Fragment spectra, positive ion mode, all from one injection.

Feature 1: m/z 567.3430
284.1743 100 C17H22N3O+; 239.1164 95 C15H15N2O+; 285.1778 18; 240.1196 15; 224.0930 12 C12H10N5+; 269.1508 6 C14H17N6+
Annotation: [2M+H]+ of C17H21N3O; best candidate, uncertain: Atglistatin, CN(C)C(=O)Nc1cccc(-c2ccc(N(C)C)cc2)c1. Another ion of the same compound would help confirm this. Observed at 3.6 min.

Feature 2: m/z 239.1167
224.0930 100; 223.0851 58 C14H11N2O+; 225.0975 13; 209.0679 5; 226.1005 3
Annotation: [M+H]+ of C15H14N2O; a weak lead is Semaxanib, Cc1cc(C)c(C=C2C(O)=Nc3ccccc32)[nH]1 or something close to it. Observed at 3.7 min.
Chance of each structure for C15H14N2O [M+H]+: Semaxanib, Cc1cc(C)c(C=C2C(O)=Nc3ccccc32)[nH]1 0.21; 7-amino-9,9-dimethylacridin-2-one, CC1(C)C2=CC(=O)C=CC2=Nc2ccc(N)cc21 0.16; acridine red 3B free base, CN=c1ccc2cc3ccc(NC)cc3oc-2c1 0.10; other 0.53

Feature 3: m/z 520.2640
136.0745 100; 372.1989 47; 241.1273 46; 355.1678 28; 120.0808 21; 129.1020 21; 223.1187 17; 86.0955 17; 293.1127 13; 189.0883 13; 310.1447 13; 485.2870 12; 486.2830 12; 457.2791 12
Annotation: Small ions: 86.0955 C5H12N+. No formula scored well. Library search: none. Observed at 3.7 min.

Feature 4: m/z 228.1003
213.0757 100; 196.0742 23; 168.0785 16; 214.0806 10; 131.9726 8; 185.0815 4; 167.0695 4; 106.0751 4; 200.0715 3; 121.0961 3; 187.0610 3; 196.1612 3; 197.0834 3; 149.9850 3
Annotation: Mass differences fit CH4O to 196.0742, C2H4O2 to 168.0785. No formula scored well. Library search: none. Observed at 3.8 min.

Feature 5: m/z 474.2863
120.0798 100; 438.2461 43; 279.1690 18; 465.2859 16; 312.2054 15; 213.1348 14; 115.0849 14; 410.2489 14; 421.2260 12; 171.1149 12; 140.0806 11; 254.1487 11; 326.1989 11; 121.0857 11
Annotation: Small ions: 115.0849 C5H11N2O+. No formula scored well. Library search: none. Observed at 3.9 min.

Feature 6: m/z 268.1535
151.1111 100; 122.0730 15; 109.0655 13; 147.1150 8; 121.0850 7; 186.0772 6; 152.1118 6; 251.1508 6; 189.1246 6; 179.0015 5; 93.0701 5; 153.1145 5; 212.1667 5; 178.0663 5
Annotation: Small ions: 121.0850 C5H13O3+. Formula candidates: C14H22NO4+ (63% of fragment height). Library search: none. Observed at 4.8 min.

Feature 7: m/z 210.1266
210.1263 100 C15H16N+ precursor; 194.0950 70 C14H12N+; 196.1112 49 C14H14N+; 195.1031 37; 167.0833 21; 165.0671 16; 198.0677 15; 141.0691 10 C11H9+; 166.0781 10; 197.1206 9; 181.0908 7; 199.0677 7; 154.0683 7; 180.0840 5
Annotation: Best ion formula, uncertain: C15H16N+. Observed at 5.0 min.

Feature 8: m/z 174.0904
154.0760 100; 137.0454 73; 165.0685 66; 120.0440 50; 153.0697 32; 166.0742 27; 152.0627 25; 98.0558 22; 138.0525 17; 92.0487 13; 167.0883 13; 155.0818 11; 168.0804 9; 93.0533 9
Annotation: No formula scored well. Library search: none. Observed at 5.0 min.

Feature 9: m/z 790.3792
387.1781 100; 105.0696 93 C8H9+; 121.0645 57 C8H9O+; 267.1210 44 C14H19O5+; 409.1608 41; 147.0641 26 C6H11O4+; 388.1795 20; 129.0557 11 C6H9O3+; 106.0727 9; 119.0490 7 C8H7O+; 122.0685 6; 268.1235 5; 410.1613 5; 281.1029 4 C14H17O6+
Annotation: Best ion formula, uncertain: C44H56NO12+. Another ion of the same compound would help confirm this. Observed at 5.3 min.

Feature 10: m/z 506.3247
184.0731 100; 124.9971 13; 185.0732 12; 485.3049 9; 133.1024 6 C10H13+; 373.2433 6; 299.2501 6; 104.1056 5 C5H14NO+; 478.3405 5; 258.1131 5; 323.2439 5; 86.0911 4; 502.3316 4; 395.1157 4
Annotation: Likely formula C25H48NO7P ([M+H]+, ion C25H49NO7P+). Class: Glycerophospholipids. Observed at 6.1 min.

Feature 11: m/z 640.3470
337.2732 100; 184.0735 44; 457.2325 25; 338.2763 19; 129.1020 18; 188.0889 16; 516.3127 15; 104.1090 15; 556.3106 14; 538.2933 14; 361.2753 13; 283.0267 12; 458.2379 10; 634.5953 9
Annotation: Small ions: 104.1090 C5H14NO+. No formula scored well. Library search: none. Observed at 6.1 min.

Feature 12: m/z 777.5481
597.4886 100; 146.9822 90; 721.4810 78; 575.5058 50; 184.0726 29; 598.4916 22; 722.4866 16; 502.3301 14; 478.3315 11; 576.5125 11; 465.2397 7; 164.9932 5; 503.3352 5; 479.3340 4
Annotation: Mass differences fit C4H8 to 721.4810, C6H12O6 to 597.4886. No formula scored well. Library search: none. Observed at 7.6 min.

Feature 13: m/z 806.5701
146.9818 100; 184.0732 79; 806.5690 62 C46H81NO8P+ precursor; 623.5029 58; 621.4880 56; 804.5544 56; 747.4960 46 C43H72O8P+; 745.4806 40; 622.4910 27; 601.5208 23 C39H69O4+; 624.5060 23; 599.5056 20 C39H67O4+; 746.4853 19; 748.4995 16
Annotation: Best ion formula, uncertain: C46H81NO8P+. A better scan would help confirm this. Observed at 7.9 min.

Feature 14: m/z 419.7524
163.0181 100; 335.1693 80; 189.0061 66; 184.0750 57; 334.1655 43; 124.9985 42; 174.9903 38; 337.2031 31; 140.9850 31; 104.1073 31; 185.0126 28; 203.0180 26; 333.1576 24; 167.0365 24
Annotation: Small ions: 104.1073 C5H14NO+. No formula scored well. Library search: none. Observed at 8.1 min.

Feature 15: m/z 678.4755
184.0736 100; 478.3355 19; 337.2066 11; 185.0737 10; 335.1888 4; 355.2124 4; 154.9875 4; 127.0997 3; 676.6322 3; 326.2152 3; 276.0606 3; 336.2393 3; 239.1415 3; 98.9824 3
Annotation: Tentatively the lipid PC 27:1;O (C35H68NO9P, [M+H]+). Another ion of the same compound would help confirm this. Observed at 8.3 min.

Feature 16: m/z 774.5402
184.0729 100; 637.5565 17 C41H74NaO3+; 731.5073 14 C41H73NaO7P+; 185.0752 9; 164.0080 7 C2H8NNaO4P+; 772.5915 7; 203.1767 7; 463.2181 6 C23H37NaO6P+; 732.4990 6 C40H72NNaO7P+; 774.5343 6 C43H78NNaO7P+ precursor; 633.5305 5; 354.2788 4; 184.1085 4; 120.9664 4
Annotation: Best ion formula, uncertain: C43H78NNaO7P+. Another ion of the same compound would help confirm this. Observed at 10.1 min.

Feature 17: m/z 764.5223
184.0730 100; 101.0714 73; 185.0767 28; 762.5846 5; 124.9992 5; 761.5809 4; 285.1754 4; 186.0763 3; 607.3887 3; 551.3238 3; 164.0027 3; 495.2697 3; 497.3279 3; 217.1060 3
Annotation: The ion is C43H75NO8P+. Observed at 10.7 min.

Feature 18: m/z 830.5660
184.0729 100; 146.9815 87 C2H5NaO4P+; 647.4999 83; 649.5131 56; 830.5663 45 C46H82NNaO8P+ precursor; 771.4941 42 C43H73NaO8P+; 773.5065 39 C43H75NaO8P+; 648.5032 36; 645.4876 22; 772.4991 20; 828.5518 17; 625.5185 15; 650.5809 14; 650.5214 14
Annotation: The ion is C46H82NNaO8P+. Class: Glycerophospholipids. A better scan would help confirm this. Observed at 12.1 min.

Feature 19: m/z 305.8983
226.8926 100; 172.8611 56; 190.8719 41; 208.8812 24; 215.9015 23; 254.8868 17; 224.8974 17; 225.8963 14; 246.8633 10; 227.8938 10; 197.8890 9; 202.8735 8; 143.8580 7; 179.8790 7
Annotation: Likely inorganic or metal-containing ion. Observed at 12.3 min.

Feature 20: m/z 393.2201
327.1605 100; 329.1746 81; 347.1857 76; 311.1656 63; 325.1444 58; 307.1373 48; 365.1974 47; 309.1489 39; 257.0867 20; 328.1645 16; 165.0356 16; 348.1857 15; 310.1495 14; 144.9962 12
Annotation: Formula candidates: C24H29N2O3+ (76% of fragment height). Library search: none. Observed at 12.5 min.

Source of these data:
Sample origin: Mus musculus
Mass spectrometer: impact
Material: caecum tissue
Health: colorectal cancer
Extract: methanol-water (1:1)
Method: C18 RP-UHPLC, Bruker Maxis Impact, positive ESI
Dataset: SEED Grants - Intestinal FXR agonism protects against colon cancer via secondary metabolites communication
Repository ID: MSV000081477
